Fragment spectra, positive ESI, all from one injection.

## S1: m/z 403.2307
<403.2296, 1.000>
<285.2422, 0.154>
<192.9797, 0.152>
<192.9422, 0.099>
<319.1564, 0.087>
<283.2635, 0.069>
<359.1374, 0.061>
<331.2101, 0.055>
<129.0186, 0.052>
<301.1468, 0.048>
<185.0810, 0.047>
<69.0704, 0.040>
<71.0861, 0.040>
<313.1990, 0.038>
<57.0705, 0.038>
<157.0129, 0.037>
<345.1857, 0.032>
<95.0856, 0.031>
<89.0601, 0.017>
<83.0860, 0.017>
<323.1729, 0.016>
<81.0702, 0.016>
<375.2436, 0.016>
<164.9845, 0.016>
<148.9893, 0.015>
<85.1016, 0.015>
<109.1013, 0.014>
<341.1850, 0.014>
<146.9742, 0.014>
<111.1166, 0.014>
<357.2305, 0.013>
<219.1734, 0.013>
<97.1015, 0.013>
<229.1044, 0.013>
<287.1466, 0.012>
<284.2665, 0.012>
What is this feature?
Fragments with one fitting formula: 129.0186 C5H5O4+, 111.1166 C8H15+, 109.1013 C8H13+, 97.1015 C7H13+, 95.0856 C7H11+, 89.0601 C4H9O2+, 85.1016 C6H13+, 83.0860 C6H11+, 81.0702 C6H9+, 71.0861 C5H11+, 69.0704 C5H9+, 57.0705 C4H9+. RT 1244 s.

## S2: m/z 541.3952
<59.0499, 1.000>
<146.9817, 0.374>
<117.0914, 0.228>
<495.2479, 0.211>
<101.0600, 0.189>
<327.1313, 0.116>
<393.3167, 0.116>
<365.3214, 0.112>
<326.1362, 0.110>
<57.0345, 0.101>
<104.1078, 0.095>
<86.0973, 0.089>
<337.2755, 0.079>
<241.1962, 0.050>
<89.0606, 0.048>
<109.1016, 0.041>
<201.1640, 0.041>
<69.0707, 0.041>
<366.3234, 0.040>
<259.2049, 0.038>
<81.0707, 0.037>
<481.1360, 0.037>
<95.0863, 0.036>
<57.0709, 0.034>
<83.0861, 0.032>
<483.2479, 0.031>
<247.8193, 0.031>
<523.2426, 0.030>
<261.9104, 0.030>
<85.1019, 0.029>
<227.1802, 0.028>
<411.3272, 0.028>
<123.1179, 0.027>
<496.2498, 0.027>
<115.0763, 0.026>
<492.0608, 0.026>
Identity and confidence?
[M+H]+ of C27H56O10; best candidate, uncertain: PPG (9), CC(O)COC(C)COC(C)COC(C)COC(C)COC(C)COC(C)COC(C)COC(C)CO. Class: Organooxygen compounds. Estimated probability 0.67. RT 1247 s.
Candidates for C27H56O10 [M+H]+, with the chance of each: PPG (9), CC(O)COC(C)COC(C)COC(C)COC(C)COC(C)COC(C)COC(C)COC(C)CO 67% | none of these 33%
Annotated peaks: 241.1962 C18H25+ | 201.1640 C15H21+ | 117.0914 C6H13O2+ | 109.1016 C8H13+ | 101.0600 C5H9O2+ | 89.0606 C4H9O2+ | 69.0707 C5H9+ | 59.0499 C3H7O+ | 57.0345 C3H5O+

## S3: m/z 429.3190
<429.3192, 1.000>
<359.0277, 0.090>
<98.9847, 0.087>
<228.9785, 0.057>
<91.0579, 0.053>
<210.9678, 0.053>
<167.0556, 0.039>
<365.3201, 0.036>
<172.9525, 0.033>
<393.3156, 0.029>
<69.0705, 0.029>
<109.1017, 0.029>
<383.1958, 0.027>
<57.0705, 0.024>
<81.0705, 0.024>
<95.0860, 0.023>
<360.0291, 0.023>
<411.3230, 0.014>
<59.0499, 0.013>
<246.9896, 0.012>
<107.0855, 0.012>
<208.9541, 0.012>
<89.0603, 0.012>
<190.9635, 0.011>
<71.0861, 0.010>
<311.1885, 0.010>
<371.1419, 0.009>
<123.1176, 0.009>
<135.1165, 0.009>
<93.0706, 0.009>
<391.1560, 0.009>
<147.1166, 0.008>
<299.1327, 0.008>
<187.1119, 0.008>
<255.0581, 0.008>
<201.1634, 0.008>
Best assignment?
Fragments with one fitting formula: 123.1176 C9H15+, 109.1017 C8H13+, 107.0855 C8H11+, 95.0860 C7H11+, 93.0706 C7H9+, 89.0603 C4H9O2+, 81.0705 C6H9+, 71.0861 C5H11+, 69.0705 C5H9+, 59.0499 C3H7O+, 57.0705 C4H9+. RT 1247 s.

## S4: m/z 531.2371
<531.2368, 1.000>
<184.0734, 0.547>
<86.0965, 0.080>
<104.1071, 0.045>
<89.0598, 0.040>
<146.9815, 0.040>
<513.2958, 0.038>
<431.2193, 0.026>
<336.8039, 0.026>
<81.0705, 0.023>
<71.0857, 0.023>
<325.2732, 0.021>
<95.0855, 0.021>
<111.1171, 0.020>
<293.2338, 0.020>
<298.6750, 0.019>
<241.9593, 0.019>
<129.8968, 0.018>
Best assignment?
Fragments with one fitting formula: 104.1071 C5H14NO+, 89.0598 C4H9O2+, 86.0965 C5H12N+. RT 1248 s.

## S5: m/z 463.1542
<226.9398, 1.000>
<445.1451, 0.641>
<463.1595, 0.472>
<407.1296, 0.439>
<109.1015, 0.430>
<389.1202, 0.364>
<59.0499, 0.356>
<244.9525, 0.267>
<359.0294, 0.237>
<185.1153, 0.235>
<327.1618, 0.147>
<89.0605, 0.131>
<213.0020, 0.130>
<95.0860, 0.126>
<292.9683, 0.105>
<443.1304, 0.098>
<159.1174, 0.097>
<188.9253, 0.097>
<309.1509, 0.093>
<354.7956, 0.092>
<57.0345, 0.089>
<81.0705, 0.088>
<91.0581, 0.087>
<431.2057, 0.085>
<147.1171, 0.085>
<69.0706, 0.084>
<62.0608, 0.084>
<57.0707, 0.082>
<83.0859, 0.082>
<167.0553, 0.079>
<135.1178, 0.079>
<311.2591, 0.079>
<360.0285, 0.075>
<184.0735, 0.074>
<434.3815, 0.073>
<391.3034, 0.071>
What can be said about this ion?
Losses from the precursor: H2O to 445.1451. Fragments with one fitting formula: 159.1174 C12H15+, 147.1171 C11H15+, 109.1015 C8H13+, 95.0860 C7H11+, 89.0605 C4H9O2+, 83.0859 C6H11+, 81.0705 C6H9+, 69.0706 C5H9+, 62.0608 C2H8NO+. RT 1248 s.

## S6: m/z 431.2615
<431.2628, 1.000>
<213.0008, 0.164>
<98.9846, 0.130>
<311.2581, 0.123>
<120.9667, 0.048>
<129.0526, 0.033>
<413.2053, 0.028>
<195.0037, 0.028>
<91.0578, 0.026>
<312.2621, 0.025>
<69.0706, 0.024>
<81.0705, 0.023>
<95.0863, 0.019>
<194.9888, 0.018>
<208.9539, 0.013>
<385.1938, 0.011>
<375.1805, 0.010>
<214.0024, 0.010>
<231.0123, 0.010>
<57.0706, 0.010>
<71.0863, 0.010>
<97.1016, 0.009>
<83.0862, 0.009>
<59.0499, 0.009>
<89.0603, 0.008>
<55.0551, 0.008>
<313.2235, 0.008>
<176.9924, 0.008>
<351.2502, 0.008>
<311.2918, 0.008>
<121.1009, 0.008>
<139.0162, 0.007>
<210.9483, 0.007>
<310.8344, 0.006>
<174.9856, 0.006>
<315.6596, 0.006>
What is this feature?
Ion C20H40NaO8+, likely [M+Na]+ of C20H40O8; structure open. This ion alone may not settle the call. Estimated probability 0.83. RT 1249 s.
Annotated peaks: 431.2628 precursor | 311.2581 C19H35O3+ | 129.0526 C4H10NaO3+ | 121.1009 C9H13+ | 97.1016 C7H13+ | 95.0863 C7H11+ | 89.0603 C4H9O2+ | 83.0862 C6H11+ | 81.0705 C6H9+ | 71.0863 C5H11+ | 69.0706 C5H9+ | 59.0499 C3H7O+ | 57.0706 C4H9+ | 55.0551 C4H7+

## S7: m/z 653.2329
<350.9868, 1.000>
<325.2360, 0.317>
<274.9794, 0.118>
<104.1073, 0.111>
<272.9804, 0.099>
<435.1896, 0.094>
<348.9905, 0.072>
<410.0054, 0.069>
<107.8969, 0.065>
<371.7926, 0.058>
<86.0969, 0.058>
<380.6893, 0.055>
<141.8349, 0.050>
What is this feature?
Fragments with one fitting formula: 104.1073 C5H14NO+, 86.0969 C5H12N+. RT 1249 s.

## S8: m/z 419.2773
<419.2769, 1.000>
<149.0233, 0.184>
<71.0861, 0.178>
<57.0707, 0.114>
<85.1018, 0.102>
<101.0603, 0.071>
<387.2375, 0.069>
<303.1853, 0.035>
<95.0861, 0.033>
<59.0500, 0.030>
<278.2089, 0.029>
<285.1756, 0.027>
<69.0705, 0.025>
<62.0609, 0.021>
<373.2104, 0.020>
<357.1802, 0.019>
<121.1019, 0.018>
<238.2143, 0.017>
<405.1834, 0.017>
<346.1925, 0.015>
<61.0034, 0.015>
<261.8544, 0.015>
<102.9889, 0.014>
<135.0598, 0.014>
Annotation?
Fragments with one fitting formula: 149.0233 C8H5O3+, 121.1019 C9H13+, 101.0603 C5H9O2+, 95.0861 C7H11+, 85.1018 C6H13+, 71.0861 C5H11+, 69.0705 C5H9+. Often a marker: 149.0233 (phthalate); isomers are possible. RT 1250 s.

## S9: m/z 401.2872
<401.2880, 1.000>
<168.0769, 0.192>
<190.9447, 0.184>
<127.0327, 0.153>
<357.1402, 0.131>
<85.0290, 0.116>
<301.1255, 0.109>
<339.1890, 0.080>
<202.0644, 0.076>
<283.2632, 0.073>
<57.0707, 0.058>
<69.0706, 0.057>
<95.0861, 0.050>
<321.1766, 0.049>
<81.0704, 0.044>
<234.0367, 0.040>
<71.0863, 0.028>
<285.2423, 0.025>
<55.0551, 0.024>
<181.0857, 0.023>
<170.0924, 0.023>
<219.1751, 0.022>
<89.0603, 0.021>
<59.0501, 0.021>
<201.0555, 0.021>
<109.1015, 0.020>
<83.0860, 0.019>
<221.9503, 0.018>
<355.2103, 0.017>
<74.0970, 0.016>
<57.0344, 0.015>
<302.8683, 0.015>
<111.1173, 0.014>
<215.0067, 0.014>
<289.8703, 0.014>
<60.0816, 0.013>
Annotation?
Tentative composition C18H37N6O4+. This spectrum alone may not be enough to confirm it. RT 1251 s.

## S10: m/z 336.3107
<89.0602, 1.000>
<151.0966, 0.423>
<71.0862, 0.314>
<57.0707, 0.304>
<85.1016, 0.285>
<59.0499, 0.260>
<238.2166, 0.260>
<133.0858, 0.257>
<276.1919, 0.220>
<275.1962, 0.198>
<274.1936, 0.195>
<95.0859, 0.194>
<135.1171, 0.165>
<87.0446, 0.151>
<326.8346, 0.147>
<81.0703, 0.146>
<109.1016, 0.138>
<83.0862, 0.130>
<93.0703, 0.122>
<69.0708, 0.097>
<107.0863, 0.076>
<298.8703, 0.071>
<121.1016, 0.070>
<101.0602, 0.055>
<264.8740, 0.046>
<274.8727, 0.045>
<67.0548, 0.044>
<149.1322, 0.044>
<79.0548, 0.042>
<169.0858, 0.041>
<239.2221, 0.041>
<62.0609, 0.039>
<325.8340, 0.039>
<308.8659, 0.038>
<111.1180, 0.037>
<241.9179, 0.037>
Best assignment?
Tentative composition C18H42NO4+. Class: Organooxygen compounds. Estimated probability 0.88. RT 1257 s.
Annotated peaks: 238.2166 C15H28NO+ (loss of C3H14O3) | 151.0966 C6H15O4+ | 149.1322 C11H17+ | 135.1171 C10H15+ | 121.1016 C9H13+ | 109.1016 C8H13+ | 107.0863 C8H11+ | 101.0602 C5H9O2+ | 95.0859 C7H11+ | 93.0703 C7H9+ | 87.0446 C4H7O2+ | 85.1016 C6H13+ | 83.0862 C6H11+ | 81.0703 C6H9+ | 79.0548 C6H7+ | 71.0862 C5H11+ | 69.0708 C5H9+ | 67.0548 C5H7+ | 59.0499 C3H7O+ | 57.0707 C4H9+

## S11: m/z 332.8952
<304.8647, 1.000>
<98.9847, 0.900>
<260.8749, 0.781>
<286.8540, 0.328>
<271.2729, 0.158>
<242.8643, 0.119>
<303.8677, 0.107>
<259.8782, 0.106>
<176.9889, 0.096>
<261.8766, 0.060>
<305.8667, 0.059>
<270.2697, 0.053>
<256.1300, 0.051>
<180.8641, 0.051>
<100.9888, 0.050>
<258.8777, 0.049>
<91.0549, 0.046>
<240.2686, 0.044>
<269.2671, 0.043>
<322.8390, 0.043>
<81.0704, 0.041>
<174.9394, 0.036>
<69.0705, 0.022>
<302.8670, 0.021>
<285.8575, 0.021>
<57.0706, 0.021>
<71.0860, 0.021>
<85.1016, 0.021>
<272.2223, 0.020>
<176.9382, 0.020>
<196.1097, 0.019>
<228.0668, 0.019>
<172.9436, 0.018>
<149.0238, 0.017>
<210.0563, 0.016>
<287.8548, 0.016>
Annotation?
Likely inorganic or metal-containing ion. Estimated probability 0.80. RT 1259 s.

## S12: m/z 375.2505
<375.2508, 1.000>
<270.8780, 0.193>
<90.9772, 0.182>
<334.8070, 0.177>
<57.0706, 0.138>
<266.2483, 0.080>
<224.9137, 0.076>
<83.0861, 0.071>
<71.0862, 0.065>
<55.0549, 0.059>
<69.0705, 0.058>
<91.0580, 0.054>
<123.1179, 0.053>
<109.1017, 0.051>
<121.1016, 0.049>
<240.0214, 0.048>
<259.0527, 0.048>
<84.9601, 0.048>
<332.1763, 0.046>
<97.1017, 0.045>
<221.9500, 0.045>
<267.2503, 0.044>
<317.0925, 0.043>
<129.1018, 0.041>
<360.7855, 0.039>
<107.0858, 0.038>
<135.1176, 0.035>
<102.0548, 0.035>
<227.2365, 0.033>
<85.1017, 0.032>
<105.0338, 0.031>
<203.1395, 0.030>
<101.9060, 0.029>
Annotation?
Fragments with one fitting formula: 135.1176 C10H15+, 121.1016 C9H13+, 109.1017 C8H13+, 107.0858 C8H11+, 102.0548 C4H8NO2+, 97.1017 C7H13+, 85.1017 C6H13+, 83.0861 C6H11+, 71.0862 C5H11+, 69.0705 C5H9+, 55.0549 C4H7+. RT 1260 s.

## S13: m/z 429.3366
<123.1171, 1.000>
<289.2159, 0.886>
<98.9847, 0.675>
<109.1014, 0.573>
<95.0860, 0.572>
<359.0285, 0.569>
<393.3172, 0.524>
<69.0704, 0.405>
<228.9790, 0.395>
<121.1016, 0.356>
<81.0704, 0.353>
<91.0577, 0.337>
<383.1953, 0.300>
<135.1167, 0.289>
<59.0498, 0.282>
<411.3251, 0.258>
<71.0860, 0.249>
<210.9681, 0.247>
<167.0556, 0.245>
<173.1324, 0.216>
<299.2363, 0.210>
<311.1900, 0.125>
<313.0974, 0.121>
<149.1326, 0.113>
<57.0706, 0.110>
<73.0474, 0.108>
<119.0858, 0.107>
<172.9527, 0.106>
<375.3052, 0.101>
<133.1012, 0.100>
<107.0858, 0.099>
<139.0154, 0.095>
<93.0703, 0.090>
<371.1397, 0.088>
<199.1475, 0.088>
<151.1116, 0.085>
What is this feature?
Ion C28H45O3+, likely [M+H]+ of C28H44O3; structure open. Estimated probability 0.77. RT 1263 s.
Candidates for C28H44O3 [M+H]+, with the chance of each: 1alpha,25-dihydroxyvitamin D2, C=C1C(=CC=C2CCCC3(C)C2CCC3C(C)C=CC(C)C(C)(C)O)CC(O)CC1O 10% | C=C1CCC(O)CC1=CC=C1CCCC2(C)C1CCC2C(C)C=CC(C)(O)C(C)(C)O 4% | C=C1C(=CC=C2CCCC3(C)C2CCC3C(C)C=CCCC(C)(C)O)CC(O)CC1O 3% | none of these 83%
Annotated peaks: 393.3172 C28H41O+ (loss of 2 H2O) | 375.3052 C28H39+ (loss of 3 H2O) | 173.1324 C13H17+ | 151.1116 C10H15O+ | 149.1326 C11H17+ | 135.1167 C10H15+ | 133.1012 C10H13+ | 123.1171 C9H15+ | 121.1016 C9H13+ | 119.0858 C9H11+ | 109.1014 C8H13+ | 107.0858 C8H11+ | 95.0860 C7H11+ | 93.0703 C7H9+ | 81.0704 C6H9+ | 71.0860 C5H11+ | 69.0704 C5H9+ | 59.0498 C3H7O+ | 57.0706 C4H9+

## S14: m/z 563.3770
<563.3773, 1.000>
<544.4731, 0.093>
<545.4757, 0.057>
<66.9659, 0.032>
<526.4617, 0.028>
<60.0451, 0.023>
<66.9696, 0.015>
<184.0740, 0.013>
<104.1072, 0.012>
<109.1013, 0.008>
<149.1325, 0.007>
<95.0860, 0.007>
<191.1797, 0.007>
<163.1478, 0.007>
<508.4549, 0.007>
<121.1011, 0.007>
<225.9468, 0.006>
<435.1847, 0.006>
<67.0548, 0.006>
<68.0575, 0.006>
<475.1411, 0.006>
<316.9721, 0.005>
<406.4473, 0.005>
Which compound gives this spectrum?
The ion is C27H56NaO10+. This ion alone may not settle the call. RT 1263 s.

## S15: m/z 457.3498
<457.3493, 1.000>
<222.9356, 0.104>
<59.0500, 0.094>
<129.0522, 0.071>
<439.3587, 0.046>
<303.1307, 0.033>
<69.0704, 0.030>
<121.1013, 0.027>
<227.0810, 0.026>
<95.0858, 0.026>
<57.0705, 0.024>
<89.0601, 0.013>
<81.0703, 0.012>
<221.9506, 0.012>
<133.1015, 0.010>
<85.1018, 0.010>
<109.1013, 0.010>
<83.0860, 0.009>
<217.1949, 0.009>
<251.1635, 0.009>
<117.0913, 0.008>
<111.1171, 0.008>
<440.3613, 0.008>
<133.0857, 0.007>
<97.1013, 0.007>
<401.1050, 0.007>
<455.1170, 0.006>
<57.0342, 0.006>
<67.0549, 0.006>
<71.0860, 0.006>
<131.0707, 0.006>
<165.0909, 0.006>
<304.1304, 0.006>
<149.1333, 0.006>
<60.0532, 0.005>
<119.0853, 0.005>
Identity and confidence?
Fragments with one fitting formula: 149.1333 C11H17+, 133.1015 C10H13+, 131.0707 C6H11O3+, 121.1013 C9H13+, 117.0913 C6H13O2+, 111.1171 C8H15+, 109.1013 C8H13+, 97.1013 C7H13+, 95.0858 C7H11+, 89.0601 C4H9O2+, 85.1018 C6H13+, 83.0860 C6H11+, 81.0703 C6H9+, 71.0860 C5H11+, 69.0704 C5H9+, 67.0549 C5H7+, 57.0705 C4H9+, 57.0342 C3H5O+. RT 1264 s.

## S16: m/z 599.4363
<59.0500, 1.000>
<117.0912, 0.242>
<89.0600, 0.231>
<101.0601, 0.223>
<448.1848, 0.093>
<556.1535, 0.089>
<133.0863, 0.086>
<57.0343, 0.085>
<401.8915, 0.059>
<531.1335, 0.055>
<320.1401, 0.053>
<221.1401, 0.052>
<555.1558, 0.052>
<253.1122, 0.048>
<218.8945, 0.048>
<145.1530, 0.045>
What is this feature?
Tentatively CC(O)COC(C)COC(C)COC(C)COC(C)COCC(C)OCC(C)OCC(C)OCC(C)OCC(C)O or a related isomer (C30H62O11, [M+H]+). Class: Organooxygen compounds. Estimated probability 0.52. RT 1265 s.
Candidates for C30H62O11 [M+H]+, with the chance of each: PPG (10), CC(O)COC(C)COC(C)COC(C)COC(C)COC(C)COC(C)COC(C)COC(C)COC(C)CO 30% | CC(O)COC(C)COC(C)COC(C)COC(C)COCC(C)OCC(C)OCC(C)OCC(C)OCC(C)O 13% | none of these 57%
Annotated peaks: 133.0863 C6H13O3+ | 117.0912 C6H13O2+ | 101.0601 C5H9O2+ | 89.0600 C4H9O2+ | 59.0500 C3H7O+ | 57.0343 C3H5O+

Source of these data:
Species: Bathymodiolus azoricus
MS platform: Q Exactive
Preparation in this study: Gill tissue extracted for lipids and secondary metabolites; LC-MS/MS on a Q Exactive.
Material: gill tissue
Title: Bathymodiolus comp
